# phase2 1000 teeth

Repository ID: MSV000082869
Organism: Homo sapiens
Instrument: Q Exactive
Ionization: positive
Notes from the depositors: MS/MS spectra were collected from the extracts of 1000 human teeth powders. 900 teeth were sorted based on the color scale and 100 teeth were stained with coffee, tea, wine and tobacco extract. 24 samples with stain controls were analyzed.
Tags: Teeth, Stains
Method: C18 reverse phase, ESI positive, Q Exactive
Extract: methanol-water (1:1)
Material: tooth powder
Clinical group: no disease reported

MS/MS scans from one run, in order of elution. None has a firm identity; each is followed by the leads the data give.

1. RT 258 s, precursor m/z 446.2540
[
87.044 <319> [C4H7O2+]
88.048 <63>
107.086 <80> [C8H11+]
113.060 <649> [C6H9O2+]
114.063 <237>
119.086 <1000> [C9H11+]
133.065 <34>
135.081 <334> [C9H11O+]
281.138 <35>
415.212 <34>
]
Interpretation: Best ion formula, uncertain: C25H36NO6+. Estimated probability 0.68.
Structure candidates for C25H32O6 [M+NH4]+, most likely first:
- Cc1ccc(C2OC3COC(c4ccc(C(C)C)cc4)OC3C(C(O)CO)O2)cc1C (6%)
- Cc1ccc(C2OCC3OC(c4ccc(C(C)C)cc4)OC(C(O)CO)C3O2)cc1C (5%)
- none of these (89%)

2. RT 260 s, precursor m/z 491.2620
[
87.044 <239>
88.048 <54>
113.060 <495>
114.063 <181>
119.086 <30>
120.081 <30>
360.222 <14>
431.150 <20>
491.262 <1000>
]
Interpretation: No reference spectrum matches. No formula scored well. Low-mass fragments fit 120.081 C8H10N+, 119.086 C9H11+, 113.060 C6H9O2+, 87.044 C4H7O2+.

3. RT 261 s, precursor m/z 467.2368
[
113.060 <116> [C6H9O2+]
251.173 <82> [C12H24N2NaO2+]
277.152 <16> [C13H22N2NaO3+]
321.179 <81> [C15H26N2NaO4+]
337.210 <42> [C16H30N2NaO4+]
379.219 <26> [C18H32N2NaO5+ (loss of C3H4O3)]
381.200 <284> [C17H30N2NaO6+ (loss of C4H6O2)]
407.216 <147> [C19H32N2NaO6+ (loss of C2H4O2)]
423.244 <22>
467.238 <1000> [C21H36N2NaO8+ (precursor)]
]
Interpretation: C21H36N2NaO8+; most likely C21H36N2O8 as [M+Na]+. No structure assigned. Likely class: Carboxylic acids and derivatives. Estimated probability 0.84.

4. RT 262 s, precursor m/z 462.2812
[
87.044 <415> [C4H7O2+]
113.060 <1000> [C6H9O2+]
119.049 <41> [C8H7O+]
119.086 <52> [C9H11+]
133.065 <603> [C9H9O+]
135.081 <59> [C9H11O+]
161.096 <56> [C11H13O+]
255.170 <26>
279.123 <60>
297.133 <91>
]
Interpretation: C21H40N3O8+; most likely C21H36N2O8 as [M+NH4]+. No structure assigned. Likely class: Carboxylic acids and derivatives. This ion alone may not settle the call. Estimated probability 0.78.

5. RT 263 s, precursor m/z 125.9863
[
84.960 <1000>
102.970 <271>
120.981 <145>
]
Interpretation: Likely calcium adduct ion: CaC3H4NO2+. Estimated probability 0.65.

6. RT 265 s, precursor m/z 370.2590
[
107.049 <561> [C7H7O+]
117.055 <50> [C5H9O3+]
149.060 <393> [C9H9O2+]
154.077 <23>
155.081 <51>
163.112 <65> [C11H15O+]
219.175 <90> [C15H23O+]
223.097 <1000>
241.107 <816> [C12H17O5+]
297.171 <21>
]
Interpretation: Ion formula C20H36NO5+; adduct and structure open. Estimated probability 0.98.

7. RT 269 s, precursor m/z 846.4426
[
107.086 <51> [C8H11+]
119.086 <1000> [C9H11+]
129.055 <28>
135.081 <286> [C9H11O+]
147.065 <25>
281.138 <53> [C15H21O5+]
415.212 <177> [C24H31O6+]
]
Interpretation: Tentatively Dimethyldibenzylidene sorbitol, Cc1ccc(C2OC3COC(c4ccc(C)c(C)c4)OC3C(C(O)CO)O2)cc1C or a related isomer (C24H30O6, [2M+NH4]+). This ion alone may not settle the call. Estimated probability 0.51.

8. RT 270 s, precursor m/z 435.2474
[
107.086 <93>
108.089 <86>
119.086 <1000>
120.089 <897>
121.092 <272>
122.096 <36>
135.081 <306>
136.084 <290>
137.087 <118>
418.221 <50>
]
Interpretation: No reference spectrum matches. No formula scored well. Low-mass fragments fit 135.081 C9H11O+, 119.086 C9H11+, 107.086 C8H11+.

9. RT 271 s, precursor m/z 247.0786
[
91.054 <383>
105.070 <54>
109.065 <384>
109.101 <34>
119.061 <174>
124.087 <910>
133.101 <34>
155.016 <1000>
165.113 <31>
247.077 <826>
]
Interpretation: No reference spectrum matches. No formula scored well. Low-mass fragments fit 124.087 C6H10N3+, 119.061 C7H7N2+, 109.065 C7H9O+, 105.070 C8H9+, 91.054 C7H7+. Often a marker: 91.054 (benzyl or tropylium); isomers are possible.

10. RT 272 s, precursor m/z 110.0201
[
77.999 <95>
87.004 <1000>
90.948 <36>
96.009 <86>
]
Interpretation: Likely magnesium adduct ion: MgC2H4N3O+. Estimated probability 0.92.

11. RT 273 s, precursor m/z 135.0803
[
79.054 <32>
91.054 <97> [C7H7+ (loss of C2H4O)]
105.070 <107> [C8H9+ (loss of CH2O)]
107.086 <1000> [C8H11+ (loss of CO)]
109.065 <44> [C7H9O+ (loss of C2H2)]
135.081 <119> [C9H11O+ (precursor)]
]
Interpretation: C9H11O+; most likely C9H10O as [M+H]+. No structure assigned. Likely class: Benzene and substituted derivatives. Estimated probability 0.88.
Structure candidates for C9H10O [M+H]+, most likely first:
- 3,4-Dimethylbenzaldehyde, Cc1ccc(C=O)cc1C (15%)
- 2,4-Dimethylbenzaldehyde, Cc1ccc(C=O)c(C)c1 (7%)
- 3,5-Dimethylbenzaldehyde, Cc1cc(C)cc(C=O)c1 (4%)
- none of these (74%)

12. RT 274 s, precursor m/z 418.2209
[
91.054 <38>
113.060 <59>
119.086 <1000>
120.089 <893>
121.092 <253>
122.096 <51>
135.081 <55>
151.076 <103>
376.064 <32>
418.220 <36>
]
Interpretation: Best ion formula, uncertain: C23H32NO6+. A better scan would help confirm this. Much of the strong signal is not assigned to this ion.

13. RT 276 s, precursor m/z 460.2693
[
107.086 <62> [C8H11+]
113.060 <33>
119.086 <1000> [C9H11+]
129.055 <28>
133.065 <297> [C9H9O+]
135.081 <255> [C9H11O+]
263.128 <27>
281.138 <74> [C14H18N4NaO+]
391.147 <23>
415.212 <25>
]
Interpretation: [M+Na]+ of C25H35N5O2; best candidate, uncertain: N=C(N)c1ccc(OCCCC2CCN(CCCOc3ccc(C(=N)N)cc3)CC2)cc1. A better scan would help confirm this. Estimated probability 0.59.
Structure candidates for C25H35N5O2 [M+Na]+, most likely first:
- N=C(N)c1ccc(OCCCC2CCN(CCCOc3ccc(C(=N)N)cc3)CC2)cc1 (59%)
- none of these (41%)

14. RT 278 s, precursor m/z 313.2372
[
81.070 <198> [C6H9+]
95.086 <343> [C7H11+]
109.101 <247> [C8H13+]
121.101 <207> [C9H13+]
248.901 <192>
259.206 <239> [C18H27O+ (loss of 3 H2O)]
268.264 <350>
277.216 <860> [C18H29O2+ (loss of 2 H2O)]
295.227 <527> [C18H31O3+ (loss of H2O)]
296.295 <1000>
]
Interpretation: C18H33O4+; most likely C18H32O4 as [M+H]+. No structure assigned. Estimated probability 0.75.

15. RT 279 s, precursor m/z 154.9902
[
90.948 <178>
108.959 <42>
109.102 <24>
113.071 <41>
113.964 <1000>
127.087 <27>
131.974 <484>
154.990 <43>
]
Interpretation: Reads as inorganic or metal-containing ion. Estimated probability 0.80.
